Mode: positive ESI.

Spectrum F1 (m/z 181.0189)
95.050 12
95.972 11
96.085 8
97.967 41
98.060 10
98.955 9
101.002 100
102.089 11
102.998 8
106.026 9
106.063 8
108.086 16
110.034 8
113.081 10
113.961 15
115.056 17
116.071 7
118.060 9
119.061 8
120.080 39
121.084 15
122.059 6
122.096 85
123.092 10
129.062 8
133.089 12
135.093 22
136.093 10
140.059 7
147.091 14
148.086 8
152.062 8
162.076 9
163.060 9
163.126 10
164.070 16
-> Formula: undetermined. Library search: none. RT = 1.6 min

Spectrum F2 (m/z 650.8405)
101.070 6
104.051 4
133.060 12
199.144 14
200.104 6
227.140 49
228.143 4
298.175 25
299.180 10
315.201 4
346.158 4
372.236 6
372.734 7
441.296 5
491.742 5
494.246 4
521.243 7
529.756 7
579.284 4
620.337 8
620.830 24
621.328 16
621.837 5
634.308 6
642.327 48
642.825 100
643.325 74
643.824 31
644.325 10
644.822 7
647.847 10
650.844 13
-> Mass differences fit CH2O to 620.830. Fragments with one fitting formula: 101.070 C4H9N2O+. Formula: undetermined. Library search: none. RT = 4.5 min

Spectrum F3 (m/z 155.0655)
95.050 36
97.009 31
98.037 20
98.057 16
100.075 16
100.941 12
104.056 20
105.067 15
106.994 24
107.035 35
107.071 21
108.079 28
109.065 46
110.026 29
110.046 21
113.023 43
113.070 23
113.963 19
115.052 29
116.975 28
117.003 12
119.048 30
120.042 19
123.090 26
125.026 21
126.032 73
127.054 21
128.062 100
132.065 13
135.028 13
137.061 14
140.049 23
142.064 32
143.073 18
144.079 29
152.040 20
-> Formula: undetermined. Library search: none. RT = 5.1 min

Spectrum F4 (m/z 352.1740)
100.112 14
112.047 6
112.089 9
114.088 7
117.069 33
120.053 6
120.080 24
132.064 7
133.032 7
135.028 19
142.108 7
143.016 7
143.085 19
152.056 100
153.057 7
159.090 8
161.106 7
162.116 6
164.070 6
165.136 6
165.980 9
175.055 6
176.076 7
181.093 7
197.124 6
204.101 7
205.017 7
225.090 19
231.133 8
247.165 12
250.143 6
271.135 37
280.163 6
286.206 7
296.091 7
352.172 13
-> Fragments with one fitting formula: 132.064 C5H10NO3+, 100.112 C6H14N+. Formula: undetermined. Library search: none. RT = 6.5 min

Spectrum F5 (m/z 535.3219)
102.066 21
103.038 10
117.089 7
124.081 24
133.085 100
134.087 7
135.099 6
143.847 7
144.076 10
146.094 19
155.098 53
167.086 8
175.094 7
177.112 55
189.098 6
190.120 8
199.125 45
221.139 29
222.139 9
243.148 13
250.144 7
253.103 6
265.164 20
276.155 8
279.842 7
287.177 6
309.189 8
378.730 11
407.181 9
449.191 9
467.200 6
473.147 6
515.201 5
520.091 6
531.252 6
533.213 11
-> Fragments with one fitting formula: 135.099 C6H15O3+, 103.038 C4H7O3+. Formula: undetermined. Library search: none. RT = 6.7 min

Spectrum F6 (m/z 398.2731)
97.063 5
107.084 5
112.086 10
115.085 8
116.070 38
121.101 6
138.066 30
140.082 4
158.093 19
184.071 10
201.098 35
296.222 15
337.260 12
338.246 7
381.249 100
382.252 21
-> Mass differences fit NH3 to 381.249. Ranked ion formulas (unconfirmed): C19H36N5O4+ (96% of fragment height); C22H37N3NaO2+ (94% of fragment height). If right, neutral C19H35N5O4, [M+H]+. Under C19H36N5O4+: main product ions: 381.249 C19H33N4O4+, 337.260 C18H33N4O2+, 296.222 C17H30NO3+, 201.098 C7H13N4O3+, 184.071 C7H10N3O3+, 140.082 C6H10N3O+, 138.066 C6H8N3O+, 121.101 C9H13+, 116.070 C5H10NO2+, 115.085 C5H11N2O+, 112.086 C5H10N3+, 107.084 C8H11+, 97.063 C6H9O+. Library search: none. RT = 7.5 min

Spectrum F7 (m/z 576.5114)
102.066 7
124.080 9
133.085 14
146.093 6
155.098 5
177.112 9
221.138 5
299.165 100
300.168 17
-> Ranked ion formulas (unconfirmed): C33H70NO6+ (77% of fragment height). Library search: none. RT = 7.6 min

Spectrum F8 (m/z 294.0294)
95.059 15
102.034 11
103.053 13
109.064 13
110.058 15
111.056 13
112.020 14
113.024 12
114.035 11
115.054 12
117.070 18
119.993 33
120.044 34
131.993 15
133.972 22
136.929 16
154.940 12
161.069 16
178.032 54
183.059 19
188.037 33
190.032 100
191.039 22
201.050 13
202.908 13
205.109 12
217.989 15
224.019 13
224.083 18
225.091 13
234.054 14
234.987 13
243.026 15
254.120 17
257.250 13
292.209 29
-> Fragments with one fitting formula: 113.024 C5H5O3+. Formula: undetermined. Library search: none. RT = 8.7 min

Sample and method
Source: Photorhabdus or Xenorhabdus
MS platform: impact
Preparation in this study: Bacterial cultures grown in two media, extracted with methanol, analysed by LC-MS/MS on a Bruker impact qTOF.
Material: bacterial culture extract
Extract: methanol
Method: Bruker impact qTOF LC-MS/MS
Title: PhotoXeno Thai screen
